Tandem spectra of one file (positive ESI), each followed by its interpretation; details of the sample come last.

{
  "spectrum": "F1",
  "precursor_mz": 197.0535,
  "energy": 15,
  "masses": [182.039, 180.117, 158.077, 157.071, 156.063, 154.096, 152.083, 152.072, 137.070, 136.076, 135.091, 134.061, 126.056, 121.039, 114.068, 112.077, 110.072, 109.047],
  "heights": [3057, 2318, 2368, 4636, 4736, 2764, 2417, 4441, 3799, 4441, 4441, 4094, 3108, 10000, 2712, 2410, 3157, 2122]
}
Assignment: Fragments with one fitting formula: 152.072 C8H10NO2+, 126.056 C6H8NO2+. No confident formula. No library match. The spectrum may be mixed. Observed at 0.8 min.

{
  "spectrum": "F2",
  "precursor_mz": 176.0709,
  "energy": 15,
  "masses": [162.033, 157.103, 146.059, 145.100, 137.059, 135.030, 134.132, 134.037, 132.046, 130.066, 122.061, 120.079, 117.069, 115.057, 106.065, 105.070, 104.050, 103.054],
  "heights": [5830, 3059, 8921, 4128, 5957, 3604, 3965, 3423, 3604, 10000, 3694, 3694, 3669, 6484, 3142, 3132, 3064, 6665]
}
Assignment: Ion formula C10H10NO2+; adduct and structure open. Observed at 2.2 min.

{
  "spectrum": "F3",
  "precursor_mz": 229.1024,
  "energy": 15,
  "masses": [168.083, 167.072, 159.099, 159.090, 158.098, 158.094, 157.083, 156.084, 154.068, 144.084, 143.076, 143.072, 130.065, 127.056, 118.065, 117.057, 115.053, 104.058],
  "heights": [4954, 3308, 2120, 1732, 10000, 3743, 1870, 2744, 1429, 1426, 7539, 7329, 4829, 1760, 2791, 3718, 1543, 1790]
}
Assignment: No confident formula. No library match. Observed at 2.3 min.

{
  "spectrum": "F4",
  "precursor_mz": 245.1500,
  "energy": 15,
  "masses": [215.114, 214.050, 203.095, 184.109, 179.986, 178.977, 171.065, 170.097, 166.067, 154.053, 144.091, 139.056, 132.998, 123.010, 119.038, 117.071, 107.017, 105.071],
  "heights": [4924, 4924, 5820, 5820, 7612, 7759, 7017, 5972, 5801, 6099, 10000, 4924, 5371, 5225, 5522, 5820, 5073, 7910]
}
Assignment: Tentative composition C11H21N2O4+. This ion alone may not settle the call. Some main peaks are unassigned, so the spectrum may be mixed. Observed at 2.7 min.

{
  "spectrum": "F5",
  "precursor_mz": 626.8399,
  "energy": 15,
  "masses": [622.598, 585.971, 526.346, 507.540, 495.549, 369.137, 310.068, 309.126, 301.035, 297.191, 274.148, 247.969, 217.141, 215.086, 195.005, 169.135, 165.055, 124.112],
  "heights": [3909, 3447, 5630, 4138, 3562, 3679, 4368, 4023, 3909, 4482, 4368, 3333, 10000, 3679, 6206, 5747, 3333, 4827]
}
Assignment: Fragments with one fitting formula: 169.135 C9H17N2O+, 124.112 C8H14N+. No confident formula. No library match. The spectrum may be mixed. Observed at 3.3 min.

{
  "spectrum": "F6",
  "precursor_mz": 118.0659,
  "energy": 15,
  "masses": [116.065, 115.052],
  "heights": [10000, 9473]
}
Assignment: Tentative composition C8H8N+. Possibly formed in the source. Some main peaks are unassigned, so the spectrum may be mixed. Observed at 3.7 min.

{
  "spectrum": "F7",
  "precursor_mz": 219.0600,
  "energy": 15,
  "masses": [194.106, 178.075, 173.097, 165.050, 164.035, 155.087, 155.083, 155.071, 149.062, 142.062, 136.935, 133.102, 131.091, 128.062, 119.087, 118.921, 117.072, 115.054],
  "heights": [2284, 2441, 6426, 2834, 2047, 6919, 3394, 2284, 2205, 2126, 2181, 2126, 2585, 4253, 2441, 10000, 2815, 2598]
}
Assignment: Fragments with one fitting formula: 119.087 C9H11+. No confident formula. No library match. The spectrum may be mixed. Observed at 3.9 min.

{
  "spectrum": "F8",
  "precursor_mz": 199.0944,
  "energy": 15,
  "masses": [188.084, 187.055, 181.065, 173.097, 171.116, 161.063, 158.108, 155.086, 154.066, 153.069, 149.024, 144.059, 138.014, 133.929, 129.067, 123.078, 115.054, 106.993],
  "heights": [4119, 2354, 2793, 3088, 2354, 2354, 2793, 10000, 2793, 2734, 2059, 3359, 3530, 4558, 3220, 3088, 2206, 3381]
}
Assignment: No confident formula. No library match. Observed at 4.6 min.

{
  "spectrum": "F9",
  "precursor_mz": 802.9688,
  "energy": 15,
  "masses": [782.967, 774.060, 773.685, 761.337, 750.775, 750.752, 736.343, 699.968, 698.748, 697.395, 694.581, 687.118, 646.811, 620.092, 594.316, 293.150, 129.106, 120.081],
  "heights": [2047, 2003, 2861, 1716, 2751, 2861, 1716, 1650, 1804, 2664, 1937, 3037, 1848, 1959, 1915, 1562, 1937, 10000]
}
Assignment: Fragments with one fitting formula: 120.081 C8H10N+. No confident formula. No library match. The spectrum may be mixed. Observed at 5.8 min.

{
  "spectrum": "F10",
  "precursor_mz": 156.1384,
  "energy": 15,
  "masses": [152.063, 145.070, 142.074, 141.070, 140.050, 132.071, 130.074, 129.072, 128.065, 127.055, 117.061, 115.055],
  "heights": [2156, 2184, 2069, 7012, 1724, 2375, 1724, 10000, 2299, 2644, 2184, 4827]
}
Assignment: No confident formula. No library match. The spectrum may be mixed. Observed at 6.5 min.

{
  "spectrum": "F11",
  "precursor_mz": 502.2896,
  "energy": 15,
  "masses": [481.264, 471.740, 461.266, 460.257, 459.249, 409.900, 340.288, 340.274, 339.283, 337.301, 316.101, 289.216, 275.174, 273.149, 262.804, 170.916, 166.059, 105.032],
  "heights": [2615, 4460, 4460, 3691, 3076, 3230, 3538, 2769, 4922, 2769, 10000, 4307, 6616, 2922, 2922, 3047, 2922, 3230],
  "assignment": ["", "", "", "", "C21H41NaO7P+ (loss of C2H5N)", "", "", "", "", "", "", "", "C12H29NaO3P+", "C17H21O3+", "", "", "", ""]
}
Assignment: Ion formula C23H46NNaO7P+; adduct and structure open. Class: Glycerophospholipids. This ion alone may not settle the call. (p = 0.98). Observed at 8.8 min.

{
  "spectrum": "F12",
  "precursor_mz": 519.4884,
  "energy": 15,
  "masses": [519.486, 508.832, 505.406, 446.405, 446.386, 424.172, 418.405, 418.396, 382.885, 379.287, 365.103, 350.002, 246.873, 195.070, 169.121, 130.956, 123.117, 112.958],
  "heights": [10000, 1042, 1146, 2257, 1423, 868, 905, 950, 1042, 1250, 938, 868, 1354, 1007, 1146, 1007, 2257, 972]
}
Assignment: Fragments with one fitting formula: 123.117 C9H15+. No confident formula. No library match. Observed at 9.3 min.

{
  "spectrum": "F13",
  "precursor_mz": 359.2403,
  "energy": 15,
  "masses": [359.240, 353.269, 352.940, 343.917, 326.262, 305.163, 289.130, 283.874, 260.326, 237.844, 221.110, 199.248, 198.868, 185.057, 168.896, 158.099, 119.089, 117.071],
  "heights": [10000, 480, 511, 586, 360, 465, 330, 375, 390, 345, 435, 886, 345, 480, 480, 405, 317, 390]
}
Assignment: Fragments with one fitting formula: 117.071 C9H9+. No confident formula. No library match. Observed at 10.1 min.

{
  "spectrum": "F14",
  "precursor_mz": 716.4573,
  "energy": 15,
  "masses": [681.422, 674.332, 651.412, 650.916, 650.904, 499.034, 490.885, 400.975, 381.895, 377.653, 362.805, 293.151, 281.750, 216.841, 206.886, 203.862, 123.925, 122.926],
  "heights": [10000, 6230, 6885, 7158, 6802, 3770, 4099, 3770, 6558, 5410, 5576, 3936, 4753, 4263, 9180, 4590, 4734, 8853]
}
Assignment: Precursor loses H2O + NH3 to 681.422. No confident formula. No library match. Observed at 10.3 min.

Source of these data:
Acquired on: Waters SYNAPT G2-S
